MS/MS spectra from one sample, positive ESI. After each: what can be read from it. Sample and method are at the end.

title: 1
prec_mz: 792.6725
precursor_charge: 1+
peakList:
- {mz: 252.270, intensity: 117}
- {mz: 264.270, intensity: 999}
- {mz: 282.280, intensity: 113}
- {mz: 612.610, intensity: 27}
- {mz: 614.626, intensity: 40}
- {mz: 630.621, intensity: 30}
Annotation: Probably HexCer 42:2;O2, C48H91NO8, as [M+H-H2O]+. (p = 0.82). tR 23.3 min.
Assigned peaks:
- 252.270 = C17H34N+
- 264.270 = C18H34N+
- 282.280 = C18H36NO+
- 614.626 = C42H80NO+ (C6H10O6 lost)

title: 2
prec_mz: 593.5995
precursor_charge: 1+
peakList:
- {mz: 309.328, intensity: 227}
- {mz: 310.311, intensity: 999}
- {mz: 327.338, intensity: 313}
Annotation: [M+H]+ of C38H76N2O2; probably CCCCCCCCCCCCCCCCCC(=O)NCCNC(=O)CCCCCCCCCCCCCCCCC or a near isomer. Likely class: Fatty Acyls. (p = 0.75). tR 23.8 min.
Assigned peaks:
- 309.328 = C20H41N2+
- 310.311 = C20H40NO+
- 327.338 = C20H43N2O+
Structure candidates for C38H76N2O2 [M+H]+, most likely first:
- CCCCCCCCCCCCCCCCCC(=O)NCCNC(=O)CCCCCCCCCCCCCCCCC: 0.75
- something else: 0.25

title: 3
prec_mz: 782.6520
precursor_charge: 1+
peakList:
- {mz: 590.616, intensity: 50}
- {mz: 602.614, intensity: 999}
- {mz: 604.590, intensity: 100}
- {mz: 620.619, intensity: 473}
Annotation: The ion is C46H88NO8+. A better scan would help confirm this. tR 23.1 min.

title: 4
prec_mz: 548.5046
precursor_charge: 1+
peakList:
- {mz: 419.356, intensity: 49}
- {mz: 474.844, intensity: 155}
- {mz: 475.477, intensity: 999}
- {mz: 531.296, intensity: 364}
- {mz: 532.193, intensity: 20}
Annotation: The ion is C35H66NO3+. Likely class: Fatty Acyls. A better scan would help confirm this. (p = 0.97). tR 23.3 min.
Assigned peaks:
- 419.356 = C27H47O3+ (C8H19N lost)

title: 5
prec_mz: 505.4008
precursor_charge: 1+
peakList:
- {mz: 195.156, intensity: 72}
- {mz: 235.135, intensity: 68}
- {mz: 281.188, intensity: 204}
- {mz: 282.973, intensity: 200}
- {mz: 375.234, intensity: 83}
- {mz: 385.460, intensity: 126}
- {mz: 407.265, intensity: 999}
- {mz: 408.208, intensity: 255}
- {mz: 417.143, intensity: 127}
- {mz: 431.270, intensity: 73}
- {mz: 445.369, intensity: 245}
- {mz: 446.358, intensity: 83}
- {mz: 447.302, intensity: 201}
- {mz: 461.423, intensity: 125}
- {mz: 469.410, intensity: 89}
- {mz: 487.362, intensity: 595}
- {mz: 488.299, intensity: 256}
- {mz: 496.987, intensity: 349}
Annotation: Ion formula probably C30H53N2O4+. A better scan would help confirm this. tR 23.4 min.

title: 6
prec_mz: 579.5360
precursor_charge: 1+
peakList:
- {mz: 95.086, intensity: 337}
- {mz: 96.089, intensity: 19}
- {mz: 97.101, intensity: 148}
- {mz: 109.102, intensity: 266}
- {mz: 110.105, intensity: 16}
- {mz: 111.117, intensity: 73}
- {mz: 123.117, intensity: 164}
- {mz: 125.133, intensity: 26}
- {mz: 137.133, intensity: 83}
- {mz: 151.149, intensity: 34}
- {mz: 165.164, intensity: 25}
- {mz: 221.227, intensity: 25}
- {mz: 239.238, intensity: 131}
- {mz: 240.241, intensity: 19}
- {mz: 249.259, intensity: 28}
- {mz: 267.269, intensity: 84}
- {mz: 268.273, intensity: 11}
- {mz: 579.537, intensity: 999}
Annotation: Ion formula probably C37H71O4+. tR 24.0 min.
Assigned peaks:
- 95.086 = C7H11+
- 97.101 = C7H13+
- 109.102 = C8H13+
- 111.117 = C8H15+
- 123.117 = C9H15+
- 125.133 = C9H17+
- 137.133 = C10H17+
- 151.149 = C11H19+
- 165.164 = C12H21+
- 221.227 = C16H29+
- 239.238 = C16H31O+
- 249.259 = C18H33+
- 267.269 = C18H35O+
- 579.537 = C37H71O4+ (precursor)

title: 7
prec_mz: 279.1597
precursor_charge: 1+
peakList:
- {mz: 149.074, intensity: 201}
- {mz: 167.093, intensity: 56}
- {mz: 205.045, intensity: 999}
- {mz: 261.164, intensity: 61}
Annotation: The ion is C16H23O4+. A better scan would help confirm this. Much of the strong signal is not assigned to this ion. tR 23.6 min.

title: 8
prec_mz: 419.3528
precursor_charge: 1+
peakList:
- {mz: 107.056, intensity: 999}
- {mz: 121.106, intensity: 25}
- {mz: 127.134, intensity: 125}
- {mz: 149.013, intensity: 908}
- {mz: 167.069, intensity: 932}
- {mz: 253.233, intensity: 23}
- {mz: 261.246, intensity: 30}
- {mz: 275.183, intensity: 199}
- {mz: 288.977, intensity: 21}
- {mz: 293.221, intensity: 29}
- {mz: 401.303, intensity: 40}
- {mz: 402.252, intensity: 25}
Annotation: Ion formula probably C27H47O3+. A better scan would help confirm this. Much of the strong signal is not assigned to this ion. tR 23.2 min.

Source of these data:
Source: Homo sapiens
MS platform: LTQ Velos ETD
Material: cerebrospinal fluid
Method: lipidomics LC-MS/MS positive mode
Clinical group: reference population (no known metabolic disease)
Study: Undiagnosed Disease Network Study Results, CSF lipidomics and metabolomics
